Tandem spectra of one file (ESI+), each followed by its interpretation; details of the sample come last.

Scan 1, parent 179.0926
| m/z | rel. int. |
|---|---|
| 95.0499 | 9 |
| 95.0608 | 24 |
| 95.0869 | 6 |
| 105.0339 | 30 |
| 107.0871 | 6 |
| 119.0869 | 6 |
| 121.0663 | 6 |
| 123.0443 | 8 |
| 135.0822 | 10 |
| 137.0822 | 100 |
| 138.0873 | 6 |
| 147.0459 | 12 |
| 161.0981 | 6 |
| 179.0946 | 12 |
Best ion formula, uncertain: C8H11N4O+. A better scan would help confirm this. Estimated probability 0.78. RT = 8 s.
Peak assignments: 95.0499 C6H7O+ (C2H4N4 lost) | 95.0608 C5H7N2+ (C3H4N2O lost) | 137.0822 C6H9N4+ (C2H2O lost) | 179.0946 C8H11N4O+ (precursor)

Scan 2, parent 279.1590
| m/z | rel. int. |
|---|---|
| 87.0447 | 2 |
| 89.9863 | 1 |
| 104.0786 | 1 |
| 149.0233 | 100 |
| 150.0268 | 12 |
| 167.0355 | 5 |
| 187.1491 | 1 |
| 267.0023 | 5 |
[M+H]+ of C16H22O4; best candidate, uncertain: MEHP, CCCCC(CC)COC(=O)c1ccccc1C(=O)O. Estimated probability 0.64. RT = 20 s.
Peak assignments: 149.0233 C8H5O3+
Ranked candidates for C16H22O4 [M+H]+: 0.64 MEHP, CCCCC(CC)COC(=O)c1ccccc1C(=O)O | 0.04 Octyl hydrogen phthalate, CCCCCCCCOC(=O)c1ccccc1C(=O)O | 0.32 something else

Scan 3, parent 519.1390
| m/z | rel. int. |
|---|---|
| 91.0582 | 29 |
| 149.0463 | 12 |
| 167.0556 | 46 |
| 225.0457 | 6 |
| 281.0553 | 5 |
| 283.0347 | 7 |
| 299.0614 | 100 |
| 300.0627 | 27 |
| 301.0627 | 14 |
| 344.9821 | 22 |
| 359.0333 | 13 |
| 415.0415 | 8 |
Reads as siloxane background ion. Estimated probability 0.95. RT = 15 s

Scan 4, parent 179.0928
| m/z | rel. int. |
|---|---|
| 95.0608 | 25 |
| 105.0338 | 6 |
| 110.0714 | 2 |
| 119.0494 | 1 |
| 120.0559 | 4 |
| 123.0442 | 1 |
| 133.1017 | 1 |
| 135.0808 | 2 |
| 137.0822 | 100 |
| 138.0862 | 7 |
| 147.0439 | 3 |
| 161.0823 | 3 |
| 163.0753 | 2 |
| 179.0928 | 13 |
Ion C8H11N4O+, likely [M+H]+ of C8H10N4O; structure open. A better scan would help confirm this. Estimated probability 0.85. RT = 3 s.
Peak assignments: 95.0608 C5H7N2+ (C3H4N2O lost) | 120.0559 C6H6N3+ (C2H5NO lost) | 137.0822 C6H9N4+ (C2H2O lost) | 179.0928 C8H11N4O+ (precursor)

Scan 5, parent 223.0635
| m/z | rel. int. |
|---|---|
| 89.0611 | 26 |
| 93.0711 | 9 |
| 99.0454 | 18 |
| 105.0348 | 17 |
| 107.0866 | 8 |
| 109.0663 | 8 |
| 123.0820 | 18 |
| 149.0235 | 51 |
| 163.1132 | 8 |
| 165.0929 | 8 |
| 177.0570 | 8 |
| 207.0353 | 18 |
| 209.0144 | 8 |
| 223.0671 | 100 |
No annotation. RT = 3 s

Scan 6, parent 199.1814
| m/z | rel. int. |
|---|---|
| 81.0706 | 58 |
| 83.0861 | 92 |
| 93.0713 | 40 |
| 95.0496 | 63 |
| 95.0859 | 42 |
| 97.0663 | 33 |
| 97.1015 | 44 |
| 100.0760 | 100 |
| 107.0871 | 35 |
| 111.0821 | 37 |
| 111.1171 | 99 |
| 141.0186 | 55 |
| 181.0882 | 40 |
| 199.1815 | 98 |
Best ion formula, uncertain: C11H23N2O+. Another ion of the same compound would help confirm this. RT = 17 s

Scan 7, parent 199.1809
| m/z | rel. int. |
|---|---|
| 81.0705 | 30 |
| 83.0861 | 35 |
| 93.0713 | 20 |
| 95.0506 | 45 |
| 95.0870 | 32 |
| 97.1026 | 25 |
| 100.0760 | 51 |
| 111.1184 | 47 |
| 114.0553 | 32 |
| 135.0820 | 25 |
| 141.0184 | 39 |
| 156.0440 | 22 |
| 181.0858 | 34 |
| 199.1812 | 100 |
Best ion formula, uncertain: C11H23N2O+. Another ion of the same compound would help confirm this. RT = 6 s

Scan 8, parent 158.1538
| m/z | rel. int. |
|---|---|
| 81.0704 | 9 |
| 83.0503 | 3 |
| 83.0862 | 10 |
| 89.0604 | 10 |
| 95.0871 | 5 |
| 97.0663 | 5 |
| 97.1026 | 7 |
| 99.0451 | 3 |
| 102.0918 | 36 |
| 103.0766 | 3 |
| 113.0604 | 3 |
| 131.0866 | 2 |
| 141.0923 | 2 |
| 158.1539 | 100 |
Ion C9H20NO+, likely [M+H]+ of C9H19NO; structure open. Estimated probability 0.85. RT = 10 s.
Peak assignments: 81.0704 C6H9+ (C3H11NO lost) | 83.0862 C6H11+ (C3H9NO lost) | 102.0918 C5H12NO+ (C4H8 lost) | 158.1539 C9H20NO+ (precursor)

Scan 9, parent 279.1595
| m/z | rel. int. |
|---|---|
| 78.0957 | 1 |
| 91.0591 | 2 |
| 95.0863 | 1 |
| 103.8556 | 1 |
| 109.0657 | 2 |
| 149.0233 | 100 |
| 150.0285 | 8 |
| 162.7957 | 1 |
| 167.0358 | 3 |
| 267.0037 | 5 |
[M+H]+ of C16H22O4; a weak lead is Dibutyl phthalate, CCCCOC(=O)c1ccccc1C(=O)OCCCC or something close to it. Class: Benzene and substituted derivatives. A better scan would help confirm this. Estimated probability 0.57. RT = 15 s.
Peak assignments: 149.0233 C8H5O3+
Ranked candidates for C16H22O4 [M+H]+: 0.57 Dibutyl phthalate, CCCCOC(=O)c1ccccc1C(=O)OCCCC | 0.10 Diisobutyl phthalate, CC(C)COC(=O)c1ccccc1C(=O)OCC(C)C | 0.33 something else

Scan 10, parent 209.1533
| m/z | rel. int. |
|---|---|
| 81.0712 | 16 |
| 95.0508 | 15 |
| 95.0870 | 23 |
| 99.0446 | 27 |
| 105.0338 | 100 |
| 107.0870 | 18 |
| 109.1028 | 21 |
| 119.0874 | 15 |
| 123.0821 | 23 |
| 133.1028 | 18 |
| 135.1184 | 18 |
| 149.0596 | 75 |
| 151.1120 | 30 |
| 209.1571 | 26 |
Composition C13H21O2+; not identified further. RT = 12 s

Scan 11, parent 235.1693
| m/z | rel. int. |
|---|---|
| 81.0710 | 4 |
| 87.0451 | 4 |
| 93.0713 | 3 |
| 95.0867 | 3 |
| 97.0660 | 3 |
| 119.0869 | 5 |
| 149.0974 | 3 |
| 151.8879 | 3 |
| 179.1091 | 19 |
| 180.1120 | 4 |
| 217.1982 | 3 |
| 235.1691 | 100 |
Composition C15H23O2+; not identified further. A better scan would help confirm this. RT = 4 s

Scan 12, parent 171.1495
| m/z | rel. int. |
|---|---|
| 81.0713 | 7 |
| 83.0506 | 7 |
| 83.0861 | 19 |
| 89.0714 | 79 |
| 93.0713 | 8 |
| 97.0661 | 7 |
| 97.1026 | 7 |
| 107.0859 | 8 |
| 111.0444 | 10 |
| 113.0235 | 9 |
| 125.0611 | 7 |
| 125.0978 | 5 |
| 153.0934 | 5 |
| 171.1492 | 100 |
Ion C9H19N2O+, likely [M+H]+ of C9H18N2O; structure open. Estimated probability 0.87. RT = 5 s.
Peak assignments: 83.0861 C6H11+ (C3H8N2O lost) | 89.0714 C3H9N2O+ (C6H10 lost) | 107.0859 C8H11+ (CH8N2O lost) | 171.1492 C9H19N2O+ (precursor)
Ranked candidates for C9H18N2O [M+H]+: 0.24 3-Cyclohexyl-1,1-dimethylurea, CN(C)C(=O)NC1CCCCC1 | 0.05 1-Cyclohexyl-3-ethylurea, CCNC(=O)NC1CCCCC1 | 0.71 something else

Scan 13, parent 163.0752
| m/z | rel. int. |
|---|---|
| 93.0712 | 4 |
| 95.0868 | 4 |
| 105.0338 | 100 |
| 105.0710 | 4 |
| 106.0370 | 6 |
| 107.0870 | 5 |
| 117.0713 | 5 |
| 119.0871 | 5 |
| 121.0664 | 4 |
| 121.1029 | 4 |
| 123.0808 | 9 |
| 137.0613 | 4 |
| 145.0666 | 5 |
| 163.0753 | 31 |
Ion C10H11O2+, likely [M+H]+ of C10H10O2; structure open. A better scan would help confirm this. Estimated probability 0.93. RT = 15 s.
Peak assignments: 105.0338 C7H5O+ (C3H6O lost) | 163.0753 C10H11O2+ (precursor)
Ranked candidates for C10H10O2 [M+H]+: 0.29 Allyl benzoate, C=CCOC(=O)c1ccccc1 | 0.18 Benzoylacetone, CC(=O)CC(=O)c1ccccc1 | 0.15 cyclopropyl benzoate, O=C(OC1CC1)c1ccccc1 | 0.38 something else

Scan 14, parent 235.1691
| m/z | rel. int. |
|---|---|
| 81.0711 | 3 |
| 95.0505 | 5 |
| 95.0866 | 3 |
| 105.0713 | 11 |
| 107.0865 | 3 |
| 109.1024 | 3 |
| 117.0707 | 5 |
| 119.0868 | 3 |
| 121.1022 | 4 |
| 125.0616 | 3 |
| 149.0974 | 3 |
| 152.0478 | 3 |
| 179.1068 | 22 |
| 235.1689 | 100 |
[M+H]+ of C15H22O2, probably 3,5-Ditert-butyl-4-hydroxybenzaldehyde, CC(C)(C)c1cc(C=O)cc(C(C)(C)C)c1O. RT = 10 s

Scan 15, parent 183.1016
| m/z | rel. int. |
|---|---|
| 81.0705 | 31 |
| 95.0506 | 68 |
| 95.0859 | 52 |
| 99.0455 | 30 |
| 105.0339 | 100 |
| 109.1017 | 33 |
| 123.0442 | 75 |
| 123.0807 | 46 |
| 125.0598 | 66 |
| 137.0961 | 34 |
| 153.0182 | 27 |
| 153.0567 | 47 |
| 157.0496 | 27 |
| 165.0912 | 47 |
Ion C10H15O3+, likely [M+H]+ of C10H14O3; structure open. Estimated probability 0.84. RT = 16 s.
Peak assignments: 81.0705 C6H9+ | 95.0859 C7H11+ (C3H4O3 lost) | 105.0339 C7H5O+ (C3H10O2 lost) | 109.1017 C8H13+ (C2H2O3 lost) | 123.0442 C7H7O2+ (C3H8O lost) | 125.0598 C7H9O2+ (C3H6O lost) | 137.0961 C9H13O+ (CH2O2 lost) | 165.0912 C10H13O2+ (H2O lost)

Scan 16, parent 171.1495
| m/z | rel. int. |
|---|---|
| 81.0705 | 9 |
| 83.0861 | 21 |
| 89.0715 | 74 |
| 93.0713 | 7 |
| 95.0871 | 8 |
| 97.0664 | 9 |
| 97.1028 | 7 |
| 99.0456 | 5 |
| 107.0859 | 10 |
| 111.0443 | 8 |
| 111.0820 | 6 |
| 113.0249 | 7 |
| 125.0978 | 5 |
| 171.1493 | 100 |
Ion C9H19N2O+, likely [M+H]+ of C9H18N2O; structure open. Estimated probability 0.88. RT = 11 s.
Peak assignments: 81.0705 C6H9+ (C3H10N2O lost) | 83.0861 C6H11+ (C3H8N2O lost) | 89.0715 C3H9N2O+ (C6H10 lost) | 107.0859 C8H11+ (CH8N2O lost) | 171.1493 C9H19N2O+ (precursor)
Ranked candidates for C9H18N2O [M+H]+: 0.24 3-Cyclohexyl-1,1-dimethylurea, CN(C)C(=O)NC1CCCCC1 | 0.05 1-Cyclohexyl-3-ethylurea, CCNC(=O)NC1CCCCC1 | 0.71 something else

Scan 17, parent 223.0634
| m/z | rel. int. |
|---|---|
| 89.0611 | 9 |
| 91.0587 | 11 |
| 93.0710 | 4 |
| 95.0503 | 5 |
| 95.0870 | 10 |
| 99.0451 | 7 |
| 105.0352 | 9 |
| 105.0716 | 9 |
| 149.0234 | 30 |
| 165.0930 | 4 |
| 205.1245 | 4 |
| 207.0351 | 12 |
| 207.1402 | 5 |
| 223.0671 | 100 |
No annotation. RT = 14 s

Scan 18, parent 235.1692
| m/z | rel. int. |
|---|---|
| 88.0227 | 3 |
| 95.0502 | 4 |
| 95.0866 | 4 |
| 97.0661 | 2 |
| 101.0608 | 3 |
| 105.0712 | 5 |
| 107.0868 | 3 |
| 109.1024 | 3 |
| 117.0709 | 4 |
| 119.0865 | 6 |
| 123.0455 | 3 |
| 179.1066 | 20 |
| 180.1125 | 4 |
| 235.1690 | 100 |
[M+H]+ of C15H22O2, probably 3,5-Ditert-butyl-4-hydroxybenzaldehyde, CC(C)(C)c1cc(C=O)cc(C(C)(C)C)c1O. Estimated probability 0.82. RT = 21 s.
Peak assignments: 95.0502 C6H7O+ | 95.0866 C7H11+ | 101.0608 C5H9O2+ | 117.0709 C9H9+ | 119.0865 C9H11+ | 179.1066 C11H15O2+ (C4H8 lost) | 235.1690 C15H23O2+ (precursor)
Ranked candidates for C15H22O2 [M+H]+: 0.82 3,5-Ditert-butyl-4-hydroxybenzaldehyde, CC(C)(C)c1cc(C=O)cc(C(C)(C)C)c1O | 0.18 something else

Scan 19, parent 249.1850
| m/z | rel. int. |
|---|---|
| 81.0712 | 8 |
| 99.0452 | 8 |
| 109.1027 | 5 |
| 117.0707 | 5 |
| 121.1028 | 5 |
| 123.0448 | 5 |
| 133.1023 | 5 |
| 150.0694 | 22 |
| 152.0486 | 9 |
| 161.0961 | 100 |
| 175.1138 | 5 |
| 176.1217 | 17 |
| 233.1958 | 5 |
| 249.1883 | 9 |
Candidate ion formulas, none certain: C16H25O2+, score 0.22. Low-mass fragments fit 123.0448 C7H7O2+. RT = 20 s

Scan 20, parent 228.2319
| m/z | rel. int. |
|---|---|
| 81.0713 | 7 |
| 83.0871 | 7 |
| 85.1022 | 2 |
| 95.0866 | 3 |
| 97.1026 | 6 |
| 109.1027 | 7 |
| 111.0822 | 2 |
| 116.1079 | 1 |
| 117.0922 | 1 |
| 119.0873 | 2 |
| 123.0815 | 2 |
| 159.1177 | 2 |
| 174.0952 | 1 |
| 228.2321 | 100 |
Best ion formula, uncertain: C14H30NO+. RT = 20 s

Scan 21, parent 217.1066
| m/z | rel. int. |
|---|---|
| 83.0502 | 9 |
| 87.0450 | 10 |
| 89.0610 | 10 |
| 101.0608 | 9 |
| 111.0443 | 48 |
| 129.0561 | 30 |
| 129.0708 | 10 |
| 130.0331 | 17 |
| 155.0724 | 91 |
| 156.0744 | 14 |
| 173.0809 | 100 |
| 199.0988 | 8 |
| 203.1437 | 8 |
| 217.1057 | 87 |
Best ion formula, uncertain: C9H14N4NaO+. The call may need more than this one scan. RT = 5 s

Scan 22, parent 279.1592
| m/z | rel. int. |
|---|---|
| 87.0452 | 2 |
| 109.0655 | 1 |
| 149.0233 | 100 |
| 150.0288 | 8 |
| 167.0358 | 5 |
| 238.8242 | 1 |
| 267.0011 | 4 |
[M+H]+ of C16H22O4; best candidate, uncertain: MEHP, CCCCC(CC)COC(=O)c1ccccc1C(=O)O. Class: Benzene and substituted derivatives. Estimated probability 0.64. RT = 9 s.
Peak assignments: 149.0233 C8H5O3+
Ranked candidates for C16H22O4 [M+H]+: 0.64 MEHP, CCCCC(CC)COC(=O)c1ccccc1C(=O)O | 0.04 Octyl hydrogen phthalate, CCCCCCCCOC(=O)c1ccccc1C(=O)O | 0.32 something else

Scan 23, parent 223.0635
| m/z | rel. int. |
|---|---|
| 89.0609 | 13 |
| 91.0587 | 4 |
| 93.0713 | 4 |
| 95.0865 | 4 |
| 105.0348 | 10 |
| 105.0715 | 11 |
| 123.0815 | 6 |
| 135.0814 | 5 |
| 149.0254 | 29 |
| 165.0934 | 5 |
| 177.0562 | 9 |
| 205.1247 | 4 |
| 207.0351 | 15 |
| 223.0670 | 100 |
Not annotated. RT = 19 s

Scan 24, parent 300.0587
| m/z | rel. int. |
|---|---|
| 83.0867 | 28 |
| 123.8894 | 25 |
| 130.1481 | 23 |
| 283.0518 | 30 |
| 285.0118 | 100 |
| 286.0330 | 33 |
Reads as siloxane background ion. A better scan would help confirm this. Estimated probability 0.93. RT = 11 s

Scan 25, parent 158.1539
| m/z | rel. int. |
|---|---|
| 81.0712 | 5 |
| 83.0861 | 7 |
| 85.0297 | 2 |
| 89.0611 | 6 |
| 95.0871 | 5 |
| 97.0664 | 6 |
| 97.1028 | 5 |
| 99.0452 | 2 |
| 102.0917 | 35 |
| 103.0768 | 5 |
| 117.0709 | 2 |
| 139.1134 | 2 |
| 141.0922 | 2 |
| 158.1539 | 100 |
Ion C9H20NO+, likely [M+H]+ of C9H19NO; structure open. Estimated probability 0.85. RT = 5 s.
Peak assignments: 83.0861 C6H11+ (C3H9NO lost) | 102.0917 C5H12NO+ (C4H8 lost) | 158.1539 C9H20NO+ (precursor)

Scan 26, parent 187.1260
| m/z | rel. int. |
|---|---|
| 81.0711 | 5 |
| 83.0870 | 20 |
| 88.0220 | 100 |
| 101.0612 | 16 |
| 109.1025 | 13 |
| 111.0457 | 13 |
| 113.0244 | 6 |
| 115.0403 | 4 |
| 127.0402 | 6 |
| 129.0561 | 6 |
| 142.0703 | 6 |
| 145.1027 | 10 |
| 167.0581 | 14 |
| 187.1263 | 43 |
[M+H]+ of C9H18N2S, probably 3-cyclohexyl-1,1-dimethylthiourea, CN(C)C(=S)NC1CCCCC1. A better scan would help confirm this. Estimated probability 0.71. RT = 12 s.
Peak assignments: 88.0220 C3H6NS+ (C6H13N lost) | 187.1263 C9H19N2S+ (precursor)
Ranked candidates for C9H18N2S [M+H]+: 0.71 3-cyclohexyl-1,1-dimethylthiourea, CN(C)C(=S)NC1CCCCC1 | 0.29 something else

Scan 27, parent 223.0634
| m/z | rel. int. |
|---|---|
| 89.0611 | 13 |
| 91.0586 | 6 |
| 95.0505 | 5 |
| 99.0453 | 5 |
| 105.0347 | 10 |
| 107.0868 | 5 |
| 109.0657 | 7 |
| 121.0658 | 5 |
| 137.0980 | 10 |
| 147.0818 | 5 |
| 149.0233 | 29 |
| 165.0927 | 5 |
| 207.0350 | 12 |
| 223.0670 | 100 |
Unassigned. RT = 8 s

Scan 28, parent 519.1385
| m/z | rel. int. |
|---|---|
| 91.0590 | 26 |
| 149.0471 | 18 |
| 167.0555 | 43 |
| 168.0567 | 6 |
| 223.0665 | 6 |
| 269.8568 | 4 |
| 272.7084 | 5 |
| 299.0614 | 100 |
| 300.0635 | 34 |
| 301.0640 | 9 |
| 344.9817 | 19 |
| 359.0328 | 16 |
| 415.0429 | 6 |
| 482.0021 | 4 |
Reads as siloxane background ion. Estimated probability 0.95. RT = 4 s

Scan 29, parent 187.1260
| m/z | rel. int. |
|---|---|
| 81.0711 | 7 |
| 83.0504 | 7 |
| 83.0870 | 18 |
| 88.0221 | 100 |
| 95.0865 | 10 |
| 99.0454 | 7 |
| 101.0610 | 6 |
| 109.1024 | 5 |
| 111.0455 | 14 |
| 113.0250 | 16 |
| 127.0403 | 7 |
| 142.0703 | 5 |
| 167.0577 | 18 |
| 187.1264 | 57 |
[M+H]+ of C9H18N2S; best candidate, uncertain: 3-cyclohexyl-1,1-dimethylthiourea, CN(C)C(=S)NC1CCCCC1. A better scan would help confirm this. Estimated probability 0.60. RT = 5 s.
Peak assignments: 88.0221 C3H6NS+ (C6H13N lost) | 95.0865 C7H11+ (C2H8N2S lost) | 187.1264 C9H19N2S+ (precursor)
Ranked candidates for C9H18N2S [M+H]+: 0.60 3-cyclohexyl-1,1-dimethylthiourea, CN(C)C(=S)NC1CCCCC1 | 0.40 something else

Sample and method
Source given for the study: environmental samples
Mass spectrometer: Q-Exactive
Preparation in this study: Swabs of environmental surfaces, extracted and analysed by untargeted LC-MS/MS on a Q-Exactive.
Setting: human habitat
Material: environmental swab
Study: MS Human Habitat Group 2
